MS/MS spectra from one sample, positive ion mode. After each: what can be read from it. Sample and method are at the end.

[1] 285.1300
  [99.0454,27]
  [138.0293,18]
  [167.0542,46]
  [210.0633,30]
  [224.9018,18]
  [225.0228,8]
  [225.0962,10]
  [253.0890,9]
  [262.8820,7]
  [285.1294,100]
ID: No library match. No formula scored well. By mass alone: 138.0293 C5H4N3O2+. tR 0.5 min.

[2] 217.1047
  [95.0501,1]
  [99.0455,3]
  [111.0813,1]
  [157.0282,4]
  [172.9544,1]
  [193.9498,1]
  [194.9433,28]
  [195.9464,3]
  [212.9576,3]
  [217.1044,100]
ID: Likely inorganic or metal-containing ion. Confidence 0.80. tR 0.6 min.

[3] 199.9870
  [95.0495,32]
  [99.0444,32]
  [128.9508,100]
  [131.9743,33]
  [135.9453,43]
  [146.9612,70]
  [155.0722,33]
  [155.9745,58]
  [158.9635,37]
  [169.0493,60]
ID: Likely inorganic or metal-containing ion. Confidence 0.80. tR 0.7 min.

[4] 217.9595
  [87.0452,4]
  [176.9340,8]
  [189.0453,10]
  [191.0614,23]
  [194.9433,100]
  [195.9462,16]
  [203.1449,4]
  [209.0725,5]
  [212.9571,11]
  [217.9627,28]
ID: Likely inorganic or metal-containing ion. Confidence 0.80. tR 0.7 min.

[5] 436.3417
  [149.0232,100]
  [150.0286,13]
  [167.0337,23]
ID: Ion formula probably C26H46NO4+. A better scan would help confirm this. Confidence 0.69. tR 0.7 min.

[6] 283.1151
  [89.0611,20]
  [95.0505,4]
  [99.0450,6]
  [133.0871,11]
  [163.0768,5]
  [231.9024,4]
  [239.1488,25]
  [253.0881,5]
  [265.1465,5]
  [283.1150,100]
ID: Ion formula probably C12H20NaO6+. This spectrum alone may not be enough to confirm it. tR 0.7 min.

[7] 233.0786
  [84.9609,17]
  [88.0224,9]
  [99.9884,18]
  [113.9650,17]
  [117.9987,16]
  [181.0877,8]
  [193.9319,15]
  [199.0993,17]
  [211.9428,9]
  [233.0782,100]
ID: Likely inorganic or metal-containing ion. A better scan would help confirm this. Confidence 0.78. tR 0.8 min.

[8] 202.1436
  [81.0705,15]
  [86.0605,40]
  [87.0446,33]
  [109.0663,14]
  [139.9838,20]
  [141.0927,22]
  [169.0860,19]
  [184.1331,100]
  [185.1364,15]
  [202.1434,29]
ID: The ion is C10H20NO3+. A better scan would help confirm this. Confidence 0.97. tR 0.9 min.

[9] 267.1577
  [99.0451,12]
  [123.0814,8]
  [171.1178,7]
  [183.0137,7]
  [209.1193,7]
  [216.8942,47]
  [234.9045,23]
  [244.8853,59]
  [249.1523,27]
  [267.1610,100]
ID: Ion formula probably C15H23O4+. This spectrum alone may not be enough to confirm it. tR 0.9 min.

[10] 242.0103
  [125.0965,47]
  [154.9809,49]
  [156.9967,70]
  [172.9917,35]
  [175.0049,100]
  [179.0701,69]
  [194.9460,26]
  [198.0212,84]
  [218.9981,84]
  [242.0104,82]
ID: Probably not a sample metabolite as such: iron adduct ion, FeC8H12NO4+. Confidence 0.76. tR 0.9 min.

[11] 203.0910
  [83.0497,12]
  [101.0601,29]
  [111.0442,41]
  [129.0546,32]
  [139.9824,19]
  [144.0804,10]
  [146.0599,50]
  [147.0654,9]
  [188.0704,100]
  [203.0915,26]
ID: Ion formula probably C9H15O5+. Much of the strong signal is not assigned to this ion. tR 1.1 min.

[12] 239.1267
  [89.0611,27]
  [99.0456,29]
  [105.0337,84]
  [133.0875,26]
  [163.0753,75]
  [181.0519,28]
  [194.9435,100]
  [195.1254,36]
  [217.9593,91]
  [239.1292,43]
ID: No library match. No formula scored well. tR 1.2 min.

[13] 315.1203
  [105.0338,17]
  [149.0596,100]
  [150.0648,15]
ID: Likely Diethylene glycol dibenzoate, O=C(OCCOCCOC(=O)c1ccccc1)c1ccccc1 or a close isomer (C18H18O5, [M+H]+). Confidence 0.89. tR 1.2 min.
Possible structures for C18H18O5 [M+H]+ (probability): Diethylene glycol dibenzoate, O=C(OCCOCCOC(=O)c1ccccc1)c1ccccc1, p=42%; something else, p=58%

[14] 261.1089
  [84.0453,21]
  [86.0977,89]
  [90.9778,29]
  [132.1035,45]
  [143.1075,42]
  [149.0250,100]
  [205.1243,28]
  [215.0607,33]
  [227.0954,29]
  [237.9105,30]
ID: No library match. No formula scored well. By mass alone: 143.1075 C8H15O2+, 84.0453 C4H6NO+. Often a marker: 84.0453 (glutamate or glutamine fragment); isomers are possible. tR 1.2 min.

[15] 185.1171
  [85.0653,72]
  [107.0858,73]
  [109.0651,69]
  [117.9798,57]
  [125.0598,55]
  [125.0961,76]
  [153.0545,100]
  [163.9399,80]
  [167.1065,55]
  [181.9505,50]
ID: Likely formula C10H16O3 ([M+H]+, ion C10H17O3+). Much of the strong signal is not assigned to this ion. tR 1.5 min.

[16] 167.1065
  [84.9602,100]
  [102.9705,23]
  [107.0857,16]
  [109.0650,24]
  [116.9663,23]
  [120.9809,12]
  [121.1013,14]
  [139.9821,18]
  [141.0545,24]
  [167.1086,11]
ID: Likely formula C10H14O2 ([M+H]+, ion C10H15O2+). Much of the strong signal is not assigned to this ion. tR 1.5 min.

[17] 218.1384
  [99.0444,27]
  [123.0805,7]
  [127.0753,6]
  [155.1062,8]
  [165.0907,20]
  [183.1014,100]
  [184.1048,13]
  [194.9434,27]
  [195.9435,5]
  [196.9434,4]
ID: The ion is C10H20NO4+. A better scan would help confirm this. Confidence 0.98. tR 1.6 min.

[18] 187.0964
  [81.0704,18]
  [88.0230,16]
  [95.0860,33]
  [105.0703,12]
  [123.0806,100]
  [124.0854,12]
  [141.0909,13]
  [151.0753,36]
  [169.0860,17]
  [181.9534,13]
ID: Likely formula C9H14O4 ([M+H]+, ion C9H15O4+). Confidence 0.81. tR 1.6 min.

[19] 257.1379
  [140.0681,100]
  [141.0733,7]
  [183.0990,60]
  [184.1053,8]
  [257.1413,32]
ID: Ion formula probably C13H21O5+. This ion alone may not settle the call. Much of the strong signal is not assigned to this ion. tR 1.6 min.

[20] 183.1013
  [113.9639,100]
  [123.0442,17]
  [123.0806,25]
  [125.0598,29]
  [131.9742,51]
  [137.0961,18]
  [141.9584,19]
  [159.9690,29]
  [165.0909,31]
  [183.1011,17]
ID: Likely formula C10H14O3 ([M+H]+, ion C10H15O3+). Confidence 0.80. tR 1.7 min.

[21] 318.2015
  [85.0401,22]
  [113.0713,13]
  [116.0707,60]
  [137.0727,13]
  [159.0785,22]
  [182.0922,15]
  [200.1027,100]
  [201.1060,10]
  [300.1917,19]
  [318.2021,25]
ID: Ion formula probably C14H28N3O5+. Confidence 0.61. tR 1.7 min.

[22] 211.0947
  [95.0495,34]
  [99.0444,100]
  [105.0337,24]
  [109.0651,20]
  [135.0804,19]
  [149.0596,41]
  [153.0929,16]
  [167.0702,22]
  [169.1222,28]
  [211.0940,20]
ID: Ion formula probably C9H16NaO4+. This spectrum alone may not be enough to confirm it. Confidence 0.73. tR 1.8 min.

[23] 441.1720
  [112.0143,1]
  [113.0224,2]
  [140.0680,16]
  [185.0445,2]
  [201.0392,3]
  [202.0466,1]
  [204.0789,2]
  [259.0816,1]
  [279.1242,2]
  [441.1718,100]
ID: The ion is C19H30NaO10+. tR 1.9 min.

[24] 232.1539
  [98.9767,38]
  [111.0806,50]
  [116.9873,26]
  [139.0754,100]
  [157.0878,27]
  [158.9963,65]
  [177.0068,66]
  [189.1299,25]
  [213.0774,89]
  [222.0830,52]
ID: Ion formula probably C11H22NO4+. Much of the strong signal is not assigned to this ion. tR 1.9 min.

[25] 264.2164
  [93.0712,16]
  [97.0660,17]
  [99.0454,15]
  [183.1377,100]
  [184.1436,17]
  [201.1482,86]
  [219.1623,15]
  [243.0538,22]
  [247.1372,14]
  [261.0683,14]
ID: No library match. Tentative formulas, best first: C13H30NO4+ 0.15. tR 2.0 min.

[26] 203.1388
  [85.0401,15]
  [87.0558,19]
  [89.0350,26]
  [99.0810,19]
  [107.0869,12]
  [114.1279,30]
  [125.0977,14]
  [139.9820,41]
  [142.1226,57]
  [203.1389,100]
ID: The ion is C9H19N2O3+. A better scan would help confirm this. Confidence 0.98. tR 2.0 min.

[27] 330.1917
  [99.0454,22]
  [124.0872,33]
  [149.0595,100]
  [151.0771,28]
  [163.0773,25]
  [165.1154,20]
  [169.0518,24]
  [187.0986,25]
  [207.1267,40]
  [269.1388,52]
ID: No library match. Tentative formulas, best first: C17H24N5O2+ 0.10. By mass alone: 124.0872 C6H10N3+. tR 2.1 min.

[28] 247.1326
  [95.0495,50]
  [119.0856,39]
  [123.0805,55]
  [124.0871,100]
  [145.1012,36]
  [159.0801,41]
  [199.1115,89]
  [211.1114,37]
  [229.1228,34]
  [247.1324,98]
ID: The ion is C15H19O3+. Confidence 1.00. tR 2.1 min.

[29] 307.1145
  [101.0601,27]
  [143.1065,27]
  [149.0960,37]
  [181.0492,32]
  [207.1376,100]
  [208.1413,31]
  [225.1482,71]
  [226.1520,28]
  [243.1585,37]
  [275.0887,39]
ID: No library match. No formula scored well. Neutral losses: CH4O to 275.0887. By mass alone: 101.0601 C5H9O2+. tR 2.2 min.

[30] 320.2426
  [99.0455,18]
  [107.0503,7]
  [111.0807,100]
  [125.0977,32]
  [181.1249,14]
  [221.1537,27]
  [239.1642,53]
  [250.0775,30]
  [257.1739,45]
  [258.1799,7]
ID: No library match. Tentative formulas, best first: C16H34NO5+ 0.34. By mass alone: 111.0807 C7H11O+. tR 2.2 min.

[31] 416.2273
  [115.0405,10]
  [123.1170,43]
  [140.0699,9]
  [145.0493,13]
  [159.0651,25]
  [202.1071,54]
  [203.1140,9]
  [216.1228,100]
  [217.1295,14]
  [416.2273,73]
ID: Likely formula C20H33NO8 ([M+H]+, ion C20H34NO8+). A better scan would help confirm this. Confidence 0.92. tR 2.2 min.
Possible structures for C20H33NO8 [M+H]+ (probability): COC(=O)CCC(=O)OCCN1C(C)(C)CC(OC(=O)CCC(=O)O)CC1(C)C (in silico), p=16%; something else, p=84%

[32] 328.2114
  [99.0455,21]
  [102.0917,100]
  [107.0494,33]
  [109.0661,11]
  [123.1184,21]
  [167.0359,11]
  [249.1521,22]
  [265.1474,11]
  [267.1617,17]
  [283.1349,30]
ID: Ion formula probably C17H30NO5+. tR 2.3 min.

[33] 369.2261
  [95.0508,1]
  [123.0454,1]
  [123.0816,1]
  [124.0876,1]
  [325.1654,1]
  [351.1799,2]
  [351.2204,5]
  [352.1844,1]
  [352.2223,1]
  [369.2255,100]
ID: Ion formula probably C20H33O6+. A better scan would help confirm this. tR 2.3 min.

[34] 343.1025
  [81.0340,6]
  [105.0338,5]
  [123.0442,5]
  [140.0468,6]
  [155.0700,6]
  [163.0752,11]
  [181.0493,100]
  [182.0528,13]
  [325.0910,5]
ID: [M+H-H2O]+ of C15H20O10; a weak lead is COc1cc(C(=O)OCC2OC(O)C(O)C(O)C2O)cc(OC)c1O or something close to it. Confidence 0.51. tR 2.3 min.
Possible structures (probability): COc1cc(C(=O)OCC2OC(O)C(O)C(O)C2O)cc(OC)c1O as [M+H-H2O]+, p=33%; Benzoic acid + 1O, 2MeO, O-Hex, COc1cc(C(=O)OC2OC(CO)C(O)C(O)C2O)cc(OC)c1O as [M+H-H2O]+, p=9%; COc1cc2cc(OC)c1OC1OC(COC2=O)C(O)C(O)C1O as [M+H]+, p=3%; something else, p=55%

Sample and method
Source given for the study: drinking fountain
Instrument: Q Exactive
Preparation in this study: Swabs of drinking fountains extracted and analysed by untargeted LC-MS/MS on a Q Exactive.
Material: drinking fountain swab
Setting: public drinking fountain
Study: Wide MS Course Human Habitat Group 5
Tags: Metabolomics, Meta-metabolimcs
